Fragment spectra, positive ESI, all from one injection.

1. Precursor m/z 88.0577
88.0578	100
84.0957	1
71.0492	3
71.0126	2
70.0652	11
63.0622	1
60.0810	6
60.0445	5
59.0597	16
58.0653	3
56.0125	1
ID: No annotation. tR 4.5 min.

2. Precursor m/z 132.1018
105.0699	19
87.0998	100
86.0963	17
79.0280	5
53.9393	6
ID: Ion C6H14NO2+, likely [M+H]+ of C6H13NO2; structure open. Some main peaks are unassigned, so the spectrum may be mixed. tR 4.6 min.

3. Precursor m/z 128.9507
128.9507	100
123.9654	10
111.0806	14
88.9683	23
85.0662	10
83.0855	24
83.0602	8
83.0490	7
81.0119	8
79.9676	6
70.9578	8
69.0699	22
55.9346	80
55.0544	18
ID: Likely iron adduct ion: FeC2H3NO2+. tR 4.4 min.

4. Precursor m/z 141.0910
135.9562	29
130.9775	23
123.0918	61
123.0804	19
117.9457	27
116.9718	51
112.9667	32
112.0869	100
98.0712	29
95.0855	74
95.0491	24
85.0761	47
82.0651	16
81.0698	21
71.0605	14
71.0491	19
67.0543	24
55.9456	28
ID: Ion C8H13O2+, likely [M+H]+ of C8H12O2; structure open. tR 4.5 min.

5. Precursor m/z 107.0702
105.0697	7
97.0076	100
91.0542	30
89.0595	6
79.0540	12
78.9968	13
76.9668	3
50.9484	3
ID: Ion C4H11O3+, likely [M+H]+ of C4H10O3; structure open. Some main peaks are unassigned, so the spectrum may be mixed. tR 4.4 min.

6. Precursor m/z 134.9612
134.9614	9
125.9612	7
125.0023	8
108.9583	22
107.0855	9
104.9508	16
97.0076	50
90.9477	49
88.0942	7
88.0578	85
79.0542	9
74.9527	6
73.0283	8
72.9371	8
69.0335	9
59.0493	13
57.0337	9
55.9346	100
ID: Likely iron adduct ion: FeCH5NO3+. tR 4.5 min.

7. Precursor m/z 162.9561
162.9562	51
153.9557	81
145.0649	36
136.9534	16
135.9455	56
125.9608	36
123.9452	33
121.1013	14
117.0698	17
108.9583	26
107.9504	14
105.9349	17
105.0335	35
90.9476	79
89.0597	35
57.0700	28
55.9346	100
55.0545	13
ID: Reads as inorganic or metal-containing ion. tR 4.5 min.

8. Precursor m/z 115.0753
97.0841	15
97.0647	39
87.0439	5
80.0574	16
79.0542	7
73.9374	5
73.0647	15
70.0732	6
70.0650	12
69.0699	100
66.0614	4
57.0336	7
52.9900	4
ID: Mass differences fit H2O to 97.0647, C2H2O to 73.0647, CH2O2 to 69.0699. By mass alone: 97.0647 C6H9O+, 87.0439 C4H7O2+, 73.0647 C4H9O+, 70.0650 C4H8N+, 69.0699 C5H9+, 57.0336 C3H5O+. tR 4.5 min.

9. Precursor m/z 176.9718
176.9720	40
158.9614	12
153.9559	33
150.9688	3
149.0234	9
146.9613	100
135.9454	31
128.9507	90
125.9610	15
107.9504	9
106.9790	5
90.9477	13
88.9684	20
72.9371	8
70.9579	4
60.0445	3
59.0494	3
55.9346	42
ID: Reads as inorganic or metal-containing ion. tR 4.4 min.

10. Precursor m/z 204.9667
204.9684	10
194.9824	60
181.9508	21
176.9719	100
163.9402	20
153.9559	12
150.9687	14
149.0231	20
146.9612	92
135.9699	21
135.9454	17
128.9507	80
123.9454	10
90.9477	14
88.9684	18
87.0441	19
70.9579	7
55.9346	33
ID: Reads as inorganic or metal-containing ion. tR 4.5 min.

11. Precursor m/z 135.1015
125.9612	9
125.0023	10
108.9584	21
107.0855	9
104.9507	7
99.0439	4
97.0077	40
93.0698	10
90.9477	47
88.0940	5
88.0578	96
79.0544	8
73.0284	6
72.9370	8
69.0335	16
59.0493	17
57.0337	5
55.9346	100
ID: Ion formula C6H15O3+; adduct and structure open. Another ion of the same compound would help confirm this. Some main peaks are unassigned, so the spectrum may be mixed. tR 4.5 min.

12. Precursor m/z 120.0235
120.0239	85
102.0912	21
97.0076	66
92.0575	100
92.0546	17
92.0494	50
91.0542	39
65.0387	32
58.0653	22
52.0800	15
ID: No annotation. tR 4.5 min.

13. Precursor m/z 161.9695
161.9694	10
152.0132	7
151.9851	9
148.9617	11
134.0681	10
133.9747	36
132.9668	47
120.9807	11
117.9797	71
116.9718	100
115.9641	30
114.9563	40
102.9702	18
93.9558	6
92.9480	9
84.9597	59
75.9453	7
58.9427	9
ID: Reads as inorganic or metal-containing ion. tR 4.5 min.

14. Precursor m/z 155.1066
155.1065	38	C9H15O2+ precursor
137.0961	31	C9H13O+
131.9742	78
113.9637	67
109.1012	100	C8H13+
109.0649	31	C7H9O+
108.9582	17
99.0440	17	C5H7O2+
97.0647	22	C6H9O+
95.0855	59	C7H11+
95.0491	21	C6H7O+
93.0699	48	C7H9+
90.9476	56
81.0699	40	C6H9+
72.9371	66
71.0491	24	C4H7O+
67.0544	58	C5H7+
55.0545	17	C4H7+
ID: Ion C9H15O2+, likely [M+H]+ of C9H14O2; structure open. tR 4.4 min.

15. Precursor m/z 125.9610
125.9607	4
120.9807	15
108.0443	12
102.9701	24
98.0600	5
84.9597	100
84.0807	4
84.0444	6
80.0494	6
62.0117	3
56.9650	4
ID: Reads as inorganic or metal-containing ion. tR 4.4 min.

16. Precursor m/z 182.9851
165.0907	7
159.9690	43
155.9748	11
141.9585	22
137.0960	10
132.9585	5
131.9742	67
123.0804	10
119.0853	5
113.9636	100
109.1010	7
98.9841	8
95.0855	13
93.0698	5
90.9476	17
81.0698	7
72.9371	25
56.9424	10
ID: Reads as inorganic or metal-containing ion. This scan alone may not settle the call. tR 4.4 min.

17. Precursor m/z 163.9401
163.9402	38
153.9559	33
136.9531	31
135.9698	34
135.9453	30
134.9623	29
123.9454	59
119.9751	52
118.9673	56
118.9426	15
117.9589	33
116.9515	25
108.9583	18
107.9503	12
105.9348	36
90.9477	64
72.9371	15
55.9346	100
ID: Reads as inorganic or metal-containing ion. tR 4.5 min.

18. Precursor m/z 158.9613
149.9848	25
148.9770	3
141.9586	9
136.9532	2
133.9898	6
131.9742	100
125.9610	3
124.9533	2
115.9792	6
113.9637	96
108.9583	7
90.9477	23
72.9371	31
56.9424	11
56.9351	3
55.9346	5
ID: Reads as inorganic or metal-containing ion. tR 4.4 min.

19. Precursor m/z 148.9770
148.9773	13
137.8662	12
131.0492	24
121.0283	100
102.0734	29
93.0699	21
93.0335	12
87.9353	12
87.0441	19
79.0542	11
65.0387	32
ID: No annotation. tR 4.5 min.

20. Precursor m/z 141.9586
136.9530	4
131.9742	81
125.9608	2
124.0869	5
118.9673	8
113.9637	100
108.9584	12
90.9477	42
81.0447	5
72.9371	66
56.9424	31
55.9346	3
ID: Reads as inorganic or metal-containing ion. tR 4.5 min.

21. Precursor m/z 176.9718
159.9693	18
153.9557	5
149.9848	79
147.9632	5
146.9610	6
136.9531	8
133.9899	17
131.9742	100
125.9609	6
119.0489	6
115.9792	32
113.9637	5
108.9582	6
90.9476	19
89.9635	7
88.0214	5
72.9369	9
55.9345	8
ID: Reads as inorganic or metal-containing ion. tR 4.5 min.

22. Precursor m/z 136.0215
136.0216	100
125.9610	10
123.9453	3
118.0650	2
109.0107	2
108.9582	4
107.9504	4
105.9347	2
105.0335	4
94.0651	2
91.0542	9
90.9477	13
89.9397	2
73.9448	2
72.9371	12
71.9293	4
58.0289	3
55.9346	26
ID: Reads as inorganic or metal-containing ion. tR 4.5 min.

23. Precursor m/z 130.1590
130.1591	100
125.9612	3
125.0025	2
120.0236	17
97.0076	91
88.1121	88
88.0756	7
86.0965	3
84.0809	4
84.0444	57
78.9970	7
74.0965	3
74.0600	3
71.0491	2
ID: Ion formula C8H20N+; adduct and structure open. tR 4.4 min.

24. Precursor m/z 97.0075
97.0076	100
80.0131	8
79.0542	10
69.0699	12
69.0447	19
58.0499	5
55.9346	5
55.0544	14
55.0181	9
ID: No confident match or formula. tR 4.5 min.

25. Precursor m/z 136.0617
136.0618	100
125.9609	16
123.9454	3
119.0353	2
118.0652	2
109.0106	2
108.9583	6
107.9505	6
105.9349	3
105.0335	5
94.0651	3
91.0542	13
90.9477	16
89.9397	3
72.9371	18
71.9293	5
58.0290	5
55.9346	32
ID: Ion formula C5H6N5+; adduct and structure open. tR 4.4 min.

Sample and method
Species: Komagataella phaffii
Mass spectrometer: Q Exactive HF
Run details: method: reverse phase, positive mode, DDA, Q Exactive HF
Title: Komagataella phaffii metabolites RP ACN
Keywords: yeast, RP, metabolites
Repository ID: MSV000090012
